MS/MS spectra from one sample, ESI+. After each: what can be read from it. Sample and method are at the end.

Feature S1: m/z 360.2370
[81.0710, 4] (C6H9+)
[85.0663, 7]
[102.0918, 15] (C5H12NO+)
[103.0769, 4]
[115.0406, 6]
[116.1085, 7]
[123.1185, 11]
[129.0929, 6]
[146.0984, 12]
[159.0674, 20]
[176.0918, 17] (C7H14NO4+)
[216.1230, 92] (C10H18NO4+)
[217.1263, 11]
[360.2385, 100] (precursor)
Result: Ion C18H34NO6+, likely [M+H]+ of C18H33NO6; structure open. This scan alone may not settle the call. Confidence 0.73. RT = 1.8 min.
Chance of each structure for C18H33NO6 [M+H]+: 9% COC(=O)CCC(=O)OCCOCCN1C(C)(C)CC(O)CC1(C)C (in silico); 5% COC(=O)CCC(=O)OC1CC(C)(C)N(OCC(C)(C)O)C(C)(C)C1; 86% not listed

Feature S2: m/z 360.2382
[81.0710, 4]
[85.0663, 6]
[100.0772, 2]
[102.0929, 18]
[115.0401, 4] (C5H7O3+)
[116.1072, 8] (C6H14NO+)
[123.1170, 15]
[129.0914, 8] (C7H13O2+)
[146.1003, 12]
[159.0653, 21] (C7H11O4+)
[176.0919, 16] (C7H14NO4+)
[216.1230, 100] (C10H18NO4+)
[217.1264, 14]
[360.2387, 94] (precursor)
Result: Ion formula probably C18H34NO6+. Confidence 0.58. RT = 1.7 min

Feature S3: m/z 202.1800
[81.0705, 18] (C6H9+)
[82.0739, 2]
[85.0654, 9] (C5H9O+)
[95.0860, 3] (C7H11+)
[102.0918, 20] (C5H12NO+)
[103.0950, 1]
[123.1170, 55]
[124.1203, 6]
[146.1175, 15] (C7H16NO2+ (loss of C4H8))
[202.1801, 100] (precursor)
Result: Likely 4-Hydroxy-1-(2-hydroxyethyl)-2,2,6,6-tetramethylpiperidine, CC1(C)CC(O)CC(C)(C)N1CCO (C11H23NO2, [M+H]+). Confidence 0.79. RT = 1.7 min.
Chance of each structure for C11H23NO2 [M+H]+: 79% 4-Hydroxy-1-(2-hydroxyethyl)-2,2,6,6-tetramethylpiperidine, CC1(C)CC(O)CC(C)(C)N1CCO; 5% 1-(1-hydroxyethyl)-2,2,6,6-tetramethylpiperidin-4-ol, CC(O)N1C(C)(C)CC(O)CC1(C)C; 16% not listed

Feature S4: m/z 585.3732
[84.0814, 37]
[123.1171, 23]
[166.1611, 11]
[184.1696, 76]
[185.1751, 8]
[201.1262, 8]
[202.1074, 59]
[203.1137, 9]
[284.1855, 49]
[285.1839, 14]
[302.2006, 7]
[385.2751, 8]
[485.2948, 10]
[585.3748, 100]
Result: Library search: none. No confident formula. Small ions: 84.0814 C5H10N+. Possible markers: 84.0814 (lysine or pipecolate immonium). RT = 1.8 min

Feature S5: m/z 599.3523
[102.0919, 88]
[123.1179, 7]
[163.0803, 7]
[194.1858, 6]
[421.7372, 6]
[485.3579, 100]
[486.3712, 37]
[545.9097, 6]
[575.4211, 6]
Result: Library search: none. No confident formula. Small ions: 102.0919 C5H12NO+. RT = 1.6 min

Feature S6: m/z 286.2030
[81.0712, 6]
[95.0867, 1] (C7H11+)
[98.0975, 2] (C6H12N+)
[102.0925, 2] (C5H12NO+)
[115.0405, 4]
[123.1171, 21]
[124.1213, 1]
[138.1284, 1] (C9H16N+)
[154.1597, 2] (C10H20N+)
[168.1400, 1]
[193.1401, 1]
[202.1097, 1]
[286.2010, 100] (precursor)
Result: Ion formula probably C15H28NO4+. Confidence 0.85. RT = 1.8 min

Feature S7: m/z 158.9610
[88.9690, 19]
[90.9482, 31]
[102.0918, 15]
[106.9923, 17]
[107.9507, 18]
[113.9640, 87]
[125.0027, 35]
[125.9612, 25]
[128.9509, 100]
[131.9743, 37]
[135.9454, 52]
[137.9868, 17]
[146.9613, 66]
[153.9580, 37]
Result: Reads as inorganic or metal-containing ion. Confidence 0.80. RT = 1.6 min

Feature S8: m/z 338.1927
[84.0818, 2]
[102.0918, 53] (C5H12NO+)
[103.0958, 3]
[128.1071, 32] (C7H14NO+)
[129.1121, 3]
[155.0314, 43] (C5H8NaO4+)
[156.0371, 4]
[184.1695, 18] (C11H22NO+)
[185.1752, 1]
[206.1515, 24] (C11H21NNaO+)
[207.1573, 3]
[240.9149, 1]
[338.1936, 100] (precursor)
Result: Ion formula probably C16H29NNaO5+. Confidence 0.64. RT = 1.7 min.
Chance of each structure for C16H29NO5 [M+Na]+: 12% COC(=O)CCC(=O)OC1CC(C)(C)N(CCO)C(C)(C)C1 (in silico); 88% not listed

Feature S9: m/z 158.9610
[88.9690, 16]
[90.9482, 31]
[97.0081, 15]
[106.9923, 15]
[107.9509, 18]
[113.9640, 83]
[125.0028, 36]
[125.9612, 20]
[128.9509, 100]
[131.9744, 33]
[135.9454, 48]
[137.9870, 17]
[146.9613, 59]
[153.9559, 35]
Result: Reads as inorganic or metal-containing ion. Confidence 0.80. RT = 1.7 min

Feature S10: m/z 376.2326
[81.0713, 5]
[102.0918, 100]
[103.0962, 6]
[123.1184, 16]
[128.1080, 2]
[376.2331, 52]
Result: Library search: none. Ranked ion formulas (unconfirmed): C18H34NO7+ 0.35. Small ions: 102.0918 C5H12NO+. RT = 1.7 min

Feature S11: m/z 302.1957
[81.0713, 7]
[84.0817, 3]
[95.0868, 2]
[102.0918, 94] (C5H12NO+)
[103.0959, 5]
[114.0568, 9]
[123.1186, 32]
[124.1214, 3]
[128.1082, 3]
[140.1452, 7]
[145.0518, 3]
[183.1029, 2]
[202.1119, 2]
[302.1959, 100] (precursor)
Result: Ion formula probably C15H28NO5+. This scan alone may not settle the call. Confidence 0.75. RT = 1.7 min

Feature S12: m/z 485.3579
[81.0705, 2]
[84.0814, 5] (C5H10N+ tetrahydropyridinium (piperidine type))
[102.0918, 100] (C5H12NO+)
[103.0951, 6]
[123.1170, 9]
[128.1070, 5] (C7H14NO+)
[184.1697, 6] (C11H22NO+ (piece *C1CC(C)(C)N(CCO)C(C)(C)C1))
[302.1959, 14] (C15H28NO5+ (piece *OC(=O)CCC(=O)OC1CC(C)(C)N(CCO)C(C)(C)C1))
[303.1986, 2]
[485.3585, 78] (precursor)
Result: Likely CC1(C)CC(OC(=O)CCC(=O)OC2CC(C)(C)N(CCO)C(C)(C)C2)CC(C)(C)N1CCO (C26H48N2O6, [M+H]+). Class: Piperidines. Confidence 0.72. RT = 1.7 min.
Chance of each structure for C26H48N2O6 [M+H]+: 72% CC1(C)CC(OC(=O)CCC(=O)OC2CC(C)(C)N(CCO)C(C)(C)C2)CC(C)(C)N1CCO; 4% CCON1C(C)(C)CC(OC(=O)CCC(=O)OC2CC(C)(C)N(OCC)C(C)(C)C2)CC1(C)C; 24% not listed

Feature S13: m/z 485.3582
[81.0704, 2]
[84.0814, 6] (C5H10N+ tetrahydropyridinium (piperidine type))
[102.0918, 100] (C5H12NO+)
[103.0949, 6]
[123.1169, 8]
[128.1070, 5] (C7H14NO+)
[184.1697, 7] (C11H22NO+ (piece *C1CC(C)(C)N(CCO)C(C)(C)C1))
[302.1962, 15] (C15H28NO5+ (piece *OC(=O)CCC(=O)OC1CC(C)(C)N(CCO)C(C)(C)C1))
[303.1987, 3]
[485.3584, 72] (precursor)
Result: Likely CC1(C)CC(OC(=O)CCC(=O)OC2CC(C)(C)N(CCO)C(C)(C)C2)CC(C)(C)N1CCO (C26H48N2O6, [M+H]+). Confidence 0.72. RT = 1.8 min.
Chance of each structure for C26H48N2O6 [M+H]+: 72% CC1(C)CC(OC(=O)CCC(=O)OC2CC(C)(C)N(CCO)C(C)(C)C2)CC(C)(C)N1CCO; 4% CCON1C(C)(C)CC(OC(=O)CCC(=O)OC2CC(C)(C)N(OCC)C(C)(C)C2)CC1(C)C; 24% not listed

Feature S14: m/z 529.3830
[84.0820, 10] (C5H10N+)
[102.0917, 54] (C5H12NO+)
[123.1179, 5]
[128.1090, 3]
[140.0687, 3]
[146.1192, 18]
[184.1695, 59] (C11H22NO+)
[185.1744, 4]
[221.0629, 3]
[350.9150, 3]
[385.2775, 4]
[429.3018, 5] (C27H41O4+)
[529.3853, 100] (precursor)
Result: Ion C28H53N2O7+, likely [M+H]+ of C28H52N2O7; structure open. This scan alone may not settle the call. Confidence 0.85. RT = 1.7 min

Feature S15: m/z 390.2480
[81.0705, 5] (C6H9+)
[84.0812, 4] (C5H10N+)
[102.0918, 100] (C5H12NO+)
[103.0950, 6]
[123.1170, 14]
[128.1071, 4]
[146.1174, 3]
[149.0233, 55] (C8H5O3+)
[150.0264, 3]
[167.0338, 6] (C8H7O4+)
[184.1694, 3]
[189.0759, 3]
[390.2484, 58] (precursor)
Result: Ion C19H36NO7+, likely [M+H]+ of C19H35NO7; structure open. Confidence 0.83. RT = 1.8 min.
Chance of each structure for C19H35NO7 [M+H]+: 16% CC1(C)CC(OC(=O)CCC(=O)OCCOCCO)CC(C)(C)N1CCO (in silico); 84% not listed

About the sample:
Listed for the study as a whole: Homo sapiens, environmental samples
Acquired on: Orbitrap (Q-Exactive)
Preparation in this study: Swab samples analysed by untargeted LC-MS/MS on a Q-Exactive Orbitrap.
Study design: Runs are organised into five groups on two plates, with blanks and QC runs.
Sample: material: swab
